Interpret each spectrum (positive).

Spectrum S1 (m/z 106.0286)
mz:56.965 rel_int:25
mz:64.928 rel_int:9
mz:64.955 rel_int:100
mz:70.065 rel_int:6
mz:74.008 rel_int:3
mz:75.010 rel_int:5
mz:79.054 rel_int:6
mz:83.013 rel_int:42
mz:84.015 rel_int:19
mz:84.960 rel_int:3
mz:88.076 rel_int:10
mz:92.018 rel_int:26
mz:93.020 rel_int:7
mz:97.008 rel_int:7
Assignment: No formula scored well. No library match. Elutes at 5.6 min.

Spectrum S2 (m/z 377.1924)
mz:55.055 rel_int:32 assignment:C4H7+
mz:56.050 rel_int:50
mz:56.063 rel_int:12
mz:81.070 rel_int:7 assignment:C6H9+
mz:83.049 rel_int:30 assignment:C5H7O+
mz:83.085 rel_int:22 assignment:C6H11+
mz:84.044 rel_int:100
mz:86.060 rel_int:34
mz:95.086 rel_int:5 assignment:C7H11+
mz:107.085 rel_int:31 assignment:C8H11+
mz:112.088 rel_int:15
mz:115.039 rel_int:41 assignment:C5H7O3+
mz:122.109 rel_int:37
mz:123.117 rel_int:54 assignment:C9H15+
mz:125.096 rel_int:71 assignment:C8H13O+
mz:139.112 rel_int:13 assignment:C9H15O+
mz:140.119 rel_int:17
mz:170.117 rel_int:38
mz:193.138 rel_int:7
mz:227.201 rel_int:47 assignment:C14H27O2+
mz:290.896 rel_int:55
mz:308.905 rel_int:35
Assignment: Ion formula probably C19H30NaO6+. This scan alone may not settle the call. Elutes at 5.6 min.

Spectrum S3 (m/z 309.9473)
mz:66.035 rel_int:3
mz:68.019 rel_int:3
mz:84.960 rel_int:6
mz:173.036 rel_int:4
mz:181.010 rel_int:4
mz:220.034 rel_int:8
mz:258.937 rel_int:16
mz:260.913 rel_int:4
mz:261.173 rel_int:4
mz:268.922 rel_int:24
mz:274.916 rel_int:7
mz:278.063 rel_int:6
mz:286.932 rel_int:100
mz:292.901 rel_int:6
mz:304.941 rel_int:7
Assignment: Likely inorganic or metal-containing ion. Elutes at 5.6 min.

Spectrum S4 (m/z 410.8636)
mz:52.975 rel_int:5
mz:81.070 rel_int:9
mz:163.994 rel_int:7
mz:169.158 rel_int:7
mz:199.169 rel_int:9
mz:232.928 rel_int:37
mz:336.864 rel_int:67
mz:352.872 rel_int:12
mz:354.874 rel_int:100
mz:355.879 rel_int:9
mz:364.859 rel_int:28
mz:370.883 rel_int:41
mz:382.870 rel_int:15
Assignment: Likely inorganic or metal-containing ion. Elutes at 5.6 min.

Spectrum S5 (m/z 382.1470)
mz:81.070 rel_int:2
mz:123.117 rel_int:6 assignment:C9H15+
mz:213.037 rel_int:100 assignment:C7H10NaO6+
mz:214.040 rel_int:5
mz:335.146 rel_int:28
mz:336.149 rel_int:2
mz:382.147 rel_int:21 assignment:C16H25NNaO8+ precursor
Assignment: Ion formula probably C16H25NNaO8+. Elutes at 5.5 min.

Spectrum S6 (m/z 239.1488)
mz:57.070 rel_int:3
mz:84.960 rel_int:20
mz:89.060 rel_int:100 assignment:C4H9O2+ from *CCOCCO
mz:107.070 rel_int:3
mz:133.086 rel_int:37 assignment:C6H13O3+ from *CCOCCOCCO
mz:151.097 rel_int:3
mz:177.113 rel_int:2
mz:188.956 rel_int:3
mz:195.123 rel_int:2
mz:198.000 rel_int:6
mz:206.967 rel_int:3
mz:216.011 rel_int:5
mz:216.951 rel_int:13
mz:234.961 rel_int:15
mz:239.150 rel_int:5 assignment:C10H23O6+ precursor
Assignment: [M+H]+ of C10H22O6, probably pentaethylene glycol, OCCOCCOCCOCCOCCO. Class: Organooxygen compounds. Elutes at 5.6 min.
Structure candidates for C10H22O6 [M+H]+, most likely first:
pentaethylene glycol, OCCOCCOCCOCCOCCO (87%)
none of these (13%)

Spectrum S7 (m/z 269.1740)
mz:56.965 rel_int:11
mz:57.070 rel_int:10 assignment:C4H9+
mz:84.960 rel_int:10
mz:95.086 rel_int:9 assignment:C7H11+
mz:98.975 rel_int:8
mz:107.086 rel_int:38 assignment:C8H11+
mz:109.101 rel_int:26 assignment:C8H13+
mz:119.086 rel_int:20 assignment:C9H11+
mz:135.080 rel_int:92 assignment:C9H11O+
mz:136.084 rel_int:10
mz:149.132 rel_int:9 assignment:C11H17+
mz:152.051 rel_int:6
mz:156.044 rel_int:11
mz:160.046 rel_int:7
mz:169.051 rel_int:74
mz:173.012 rel_int:6
mz:178.057 rel_int:25
mz:189.007 rel_int:64
mz:195.138 rel_int:100 assignment:C12H19O2+ (loss of C3H6O2)
mz:204.935 rel_int:7
mz:207.017 rel_int:41
mz:247.012 rel_int:23
Assignment: The ion is C15H25O4+. This scan alone may not settle the call. Elutes at 5.5 min.

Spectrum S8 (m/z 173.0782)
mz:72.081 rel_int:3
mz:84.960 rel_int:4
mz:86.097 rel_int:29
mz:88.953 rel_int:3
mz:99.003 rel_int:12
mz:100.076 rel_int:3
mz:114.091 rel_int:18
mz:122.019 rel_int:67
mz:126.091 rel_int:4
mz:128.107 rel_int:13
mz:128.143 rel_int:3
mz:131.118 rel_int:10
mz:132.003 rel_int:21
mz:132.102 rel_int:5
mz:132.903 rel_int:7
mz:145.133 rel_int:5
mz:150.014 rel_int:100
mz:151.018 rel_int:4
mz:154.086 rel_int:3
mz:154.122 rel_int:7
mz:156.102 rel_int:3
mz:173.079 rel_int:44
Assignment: No formula scored well. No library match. Elutes at 5.6 min.

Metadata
Instrument: Q Exactive
Study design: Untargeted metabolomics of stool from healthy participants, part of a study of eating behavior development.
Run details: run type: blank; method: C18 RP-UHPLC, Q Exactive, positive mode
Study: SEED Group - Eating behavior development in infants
